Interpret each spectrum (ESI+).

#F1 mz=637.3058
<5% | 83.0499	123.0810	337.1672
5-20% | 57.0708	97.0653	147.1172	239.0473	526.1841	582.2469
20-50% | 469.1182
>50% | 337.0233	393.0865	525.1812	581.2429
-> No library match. Formula: undetermined. By mass alone: 147.1172 C11H15+, 97.0653 C6H9O+. Elutes at 57.4 min.

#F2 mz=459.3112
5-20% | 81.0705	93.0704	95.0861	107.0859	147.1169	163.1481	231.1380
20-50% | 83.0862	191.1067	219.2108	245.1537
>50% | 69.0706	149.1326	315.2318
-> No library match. Formula: undetermined. By mass alone: 163.1481 C12H19+, 149.1326 C11H17+, 147.1169 C11H15+, 107.0859 C8H11+, 95.0861 C7H11+, 93.0704 C7H9+, 83.0862 C6H11+. Elutes at 56.9 min.

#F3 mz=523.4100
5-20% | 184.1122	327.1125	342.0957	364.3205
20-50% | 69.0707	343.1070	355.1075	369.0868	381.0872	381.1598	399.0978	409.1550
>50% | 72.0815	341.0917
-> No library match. Formula: undetermined. Elutes at 57.2 min.

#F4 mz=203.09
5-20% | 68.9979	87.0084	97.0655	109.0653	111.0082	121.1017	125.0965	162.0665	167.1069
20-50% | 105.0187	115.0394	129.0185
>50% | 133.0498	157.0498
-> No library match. Formula: undetermined. By mass alone: 157.0498 C7H9O4+, 133.0498 C5H9O4+, 129.0185 C5H5O4+, 125.0965 C8H13O+, 115.0394 C5H7O3+, 109.0653 C7H9O+, 105.0187 C3H5O4+. Elutes at 56.8 min.

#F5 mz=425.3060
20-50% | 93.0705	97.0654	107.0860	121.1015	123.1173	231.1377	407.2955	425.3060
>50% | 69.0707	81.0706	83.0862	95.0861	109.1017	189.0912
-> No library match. Formula: undetermined. By mass alone: 123.1173 C9H15+, 121.1015 C9H13+, 109.1017 C8H13+, 107.0860 C8H11+, 97.0654 C6H9O+, 95.0861 C7H11+, 93.0705 C7H9+. Elutes at 57.1 min.

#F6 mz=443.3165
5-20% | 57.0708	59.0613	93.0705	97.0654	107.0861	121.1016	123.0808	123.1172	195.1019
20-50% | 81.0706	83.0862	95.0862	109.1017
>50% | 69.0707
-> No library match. Formula: undetermined. By mass alone: 123.1172 C9H15+, 123.0808 C8H11O+, 121.1016 C9H13+, 109.1017 C8H13+, 107.0861 C8H11+, 97.0654 C6H9O+, 95.0862 C7H11+, 93.0705 C7H9+. Elutes at 56.5 min.

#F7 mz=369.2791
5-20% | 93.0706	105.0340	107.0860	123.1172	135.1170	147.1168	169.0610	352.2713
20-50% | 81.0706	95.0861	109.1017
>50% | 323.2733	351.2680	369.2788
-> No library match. Formula: undetermined. By mass alone: 169.0610 C7H9N2O3+, 147.1168 C11H15+, 135.1170 C10H15+, 123.1172 C9H15+, 109.1017 C8H13+, 107.0860 C8H11+, 95.0861 C7H11+. Elutes at 57.1 min.

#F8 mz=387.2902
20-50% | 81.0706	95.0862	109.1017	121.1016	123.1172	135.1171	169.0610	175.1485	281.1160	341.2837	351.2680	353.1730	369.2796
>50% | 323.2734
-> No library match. Formula: undetermined. By mass alone: 169.0610 C7H9N2O3+, 135.1171 C10H15+, 123.1172 C9H15+, 121.1016 C9H13+, 109.1017 C8H13+, 95.0862 C7H11+. Elutes at 56.6 min.

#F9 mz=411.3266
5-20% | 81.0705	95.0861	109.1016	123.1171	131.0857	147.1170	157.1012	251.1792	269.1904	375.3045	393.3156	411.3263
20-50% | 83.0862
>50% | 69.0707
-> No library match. Formula: undetermined. By mass alone: 157.1012 C12H13+, 147.1170 C11H15+, 131.0857 C10H11+, 123.1171 C9H15+, 109.1016 C8H13+, 95.0861 C7H11+. Elutes at 57.3 min.

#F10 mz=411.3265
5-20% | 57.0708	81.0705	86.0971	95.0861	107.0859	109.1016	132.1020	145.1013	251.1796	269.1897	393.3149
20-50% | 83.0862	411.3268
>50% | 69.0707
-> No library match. Formula: undetermined. By mass alone: 145.1013 C11H13+, 132.1020 C6H14NO2+, 109.1016 C8H13+, 107.0859 C8H11+, 95.0861 C7H11+, 86.0971 C5H12N+, 81.0705 C6H9+. Commonly read as 86.0971 (leucine or isoleucine immonium), though other structures fit. Elutes at 57.0 min.

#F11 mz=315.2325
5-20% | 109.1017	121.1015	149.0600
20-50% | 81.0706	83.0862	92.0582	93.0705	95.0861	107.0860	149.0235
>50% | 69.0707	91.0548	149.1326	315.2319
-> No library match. Formula: undetermined. By mass alone: 149.1326 C11H17+, 121.1015 C9H13+, 109.1017 C8H13+, 107.0860 C8H11+, 95.0861 C7H11+, 93.0705 C7H9+, 91.0548 C7H7+. Commonly read as 91.0548 (benzyl or tropylium), though other structures fit. Elutes at 56.7 min.

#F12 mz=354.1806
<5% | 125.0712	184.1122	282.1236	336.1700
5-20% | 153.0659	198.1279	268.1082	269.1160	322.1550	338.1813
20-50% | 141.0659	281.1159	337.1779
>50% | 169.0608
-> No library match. Formula: undetermined. By mass alone: 169.0608 C7H9N2O3+, 153.0659 C7H9N2O2+, 141.0659 C6H9N2O2+. Elutes at 56.8 min.

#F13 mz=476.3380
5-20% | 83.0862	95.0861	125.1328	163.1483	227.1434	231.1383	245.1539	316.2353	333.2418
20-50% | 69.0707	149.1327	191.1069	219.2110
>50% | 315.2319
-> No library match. Formula: undetermined. By mass alone: 163.1483 C12H19+, 149.1327 C11H17+, 125.1328 C9H17+, 95.0861 C7H11+. Elutes at 56.8 min.

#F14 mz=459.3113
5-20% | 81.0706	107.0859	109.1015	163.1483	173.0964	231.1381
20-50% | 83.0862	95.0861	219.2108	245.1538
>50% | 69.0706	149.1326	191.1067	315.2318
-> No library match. Formula: undetermined. By mass alone: 163.1483 C12H19+, 149.1326 C11H17+, 109.1015 C8H13+, 107.0859 C8H11+, 95.0861 C7H11+. Elutes at 57.2 min.

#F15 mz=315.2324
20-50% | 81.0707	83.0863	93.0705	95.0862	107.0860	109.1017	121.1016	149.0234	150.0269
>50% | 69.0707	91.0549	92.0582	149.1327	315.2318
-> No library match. Formula: undetermined. By mass alone: 149.1327 C11H17+, 121.1016 C9H13+, 109.1017 C8H13+, 107.0860 C8H11+, 95.0862 C7H11+, 91.0549 C7H7+. Commonly read as 91.0549 (benzyl or tropylium), though other structures fit. Elutes at 57.0 min.

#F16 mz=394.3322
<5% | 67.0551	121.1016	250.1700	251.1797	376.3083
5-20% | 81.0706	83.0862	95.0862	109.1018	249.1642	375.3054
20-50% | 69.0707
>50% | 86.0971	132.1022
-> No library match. Formula: undetermined. By mass alone: 132.1022 C6H14NO2+, 109.1018 C8H13+, 95.0862 C7H11+. Elutes at 57.0 min.

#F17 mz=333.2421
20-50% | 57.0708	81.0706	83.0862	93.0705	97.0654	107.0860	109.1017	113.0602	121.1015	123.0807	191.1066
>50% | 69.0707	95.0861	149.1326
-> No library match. Formula: undetermined. By mass alone: 149.1326 C11H17+, 123.0807 C8H11O+, 121.1015 C9H13+, 113.0602 C6H9O2+, 109.1017 C8H13+, 107.0860 C8H11+, 97.0654 C6H9O+, 95.0861 C7H11+, 93.0705 C7H9+. Elutes at 56.8 min.

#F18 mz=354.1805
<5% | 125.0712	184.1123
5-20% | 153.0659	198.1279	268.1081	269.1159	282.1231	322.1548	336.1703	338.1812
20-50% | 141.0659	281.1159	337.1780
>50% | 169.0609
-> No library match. Formula: undetermined. By mass alone: 169.0609 C7H9N2O3+, 153.0659 C7H9N2O2+, 141.0659 C6H9N2O2+. Elutes at 57.1 min.

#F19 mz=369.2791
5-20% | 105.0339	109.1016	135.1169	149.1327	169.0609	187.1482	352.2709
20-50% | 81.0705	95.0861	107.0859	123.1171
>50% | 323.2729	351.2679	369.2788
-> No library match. Formula: undetermined. By mass alone: 169.0609 C7H9N2O3+, 149.1327 C11H17+, 135.1169 C10H15+, 123.1171 C9H15+, 109.1016 C8H13+, 107.0859 C8H11+, 95.0861 C7H11+. Elutes at 56.7 min.

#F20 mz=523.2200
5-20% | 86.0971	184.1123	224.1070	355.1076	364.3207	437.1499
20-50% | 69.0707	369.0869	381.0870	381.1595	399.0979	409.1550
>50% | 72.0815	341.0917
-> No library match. Formula: undetermined. By mass alone: 86.0971 C5H12N+. Commonly read as 86.0971 (leucine or isoleucine immonium), though other structures fit. Elutes at 57.3 min.

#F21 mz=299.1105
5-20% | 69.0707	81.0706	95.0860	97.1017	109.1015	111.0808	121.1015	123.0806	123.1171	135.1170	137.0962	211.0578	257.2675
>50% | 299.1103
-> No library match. Formula: undetermined. By mass alone: 137.0962 C9H13O+, 135.1170 C10H15+, 123.0806 C8H11O+, 121.1015 C9H13+, 111.0808 C7H11O+, 109.1015 C8H13+, 97.1017 C7H13+, 95.0860 C7H11+. Elutes at 57.4 min.

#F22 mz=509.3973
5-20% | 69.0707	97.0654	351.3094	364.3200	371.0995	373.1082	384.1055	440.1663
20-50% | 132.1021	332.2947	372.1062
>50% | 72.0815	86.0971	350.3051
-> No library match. Formula: undetermined. By mass alone: 132.1021 C6H14NO2+, 97.0654 C6H9O+. Elutes at 56.6 min.

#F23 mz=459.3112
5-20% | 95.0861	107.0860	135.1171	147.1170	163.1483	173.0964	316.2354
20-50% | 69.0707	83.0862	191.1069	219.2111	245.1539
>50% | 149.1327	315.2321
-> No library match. Formula: undetermined. By mass alone: 163.1483 C12H19+, 149.1327 C11H17+, 147.1170 C11H15+, 135.1171 C10H15+, 107.0860 C8H11+, 95.0861 C7H11+. Elutes at 56.5 min.

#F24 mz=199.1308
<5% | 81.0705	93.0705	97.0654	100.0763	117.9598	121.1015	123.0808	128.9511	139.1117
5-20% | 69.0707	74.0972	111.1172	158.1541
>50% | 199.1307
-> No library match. Formula: undetermined. By mass alone: 123.0808 C8H11O+. Elutes at 56.7 min.

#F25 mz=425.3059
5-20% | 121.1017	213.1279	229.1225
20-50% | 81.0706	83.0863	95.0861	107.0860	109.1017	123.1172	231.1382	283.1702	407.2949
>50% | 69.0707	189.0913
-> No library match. Formula: undetermined. By mass alone: 123.1172 C9H15+, 121.1017 C9H13+, 109.1017 C8H13+, 107.0860 C8H11+, 95.0861 C7H11+. Elutes at 56.7 min.

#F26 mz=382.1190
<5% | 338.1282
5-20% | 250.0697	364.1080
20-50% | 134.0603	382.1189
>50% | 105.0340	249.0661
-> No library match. Formula: undetermined. Elutes at 57.1 min.

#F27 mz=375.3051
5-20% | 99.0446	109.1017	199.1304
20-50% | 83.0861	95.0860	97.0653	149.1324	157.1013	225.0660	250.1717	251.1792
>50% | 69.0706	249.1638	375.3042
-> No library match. Formula: undetermined. By mass alone: 157.1013 C12H13+, 149.1324 C11H17+, 109.1017 C8H13+, 99.0446 C5H7O2+, 97.0653 C6H9O+, 95.0860 C7H11+, 83.0861 C6H11+. Elutes at 57.0 min.

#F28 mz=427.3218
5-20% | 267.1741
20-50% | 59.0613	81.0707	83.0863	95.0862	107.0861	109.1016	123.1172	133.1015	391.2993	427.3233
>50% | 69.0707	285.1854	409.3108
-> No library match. Formula: undetermined. By mass alone: 133.1015 C10H13+, 123.1172 C9H15+, 109.1016 C8H13+, 107.0861 C8H11+. Elutes at 56.6 min.

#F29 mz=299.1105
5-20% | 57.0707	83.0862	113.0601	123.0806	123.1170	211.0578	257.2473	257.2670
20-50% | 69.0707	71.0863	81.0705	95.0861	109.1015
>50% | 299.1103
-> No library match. Formula: undetermined. By mass alone: 123.0806 C8H11O+, 113.0601 C6H9O2+, 109.1015 C8H13+, 95.0861 C7H11+. Elutes at 56.9 min.

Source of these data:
Source: Aspergillus terreus
Acquired on: Q Exactive
Study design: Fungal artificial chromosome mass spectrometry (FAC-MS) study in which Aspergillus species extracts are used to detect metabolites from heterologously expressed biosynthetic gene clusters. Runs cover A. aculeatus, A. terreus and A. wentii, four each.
Data set: FAC-MS A terreus
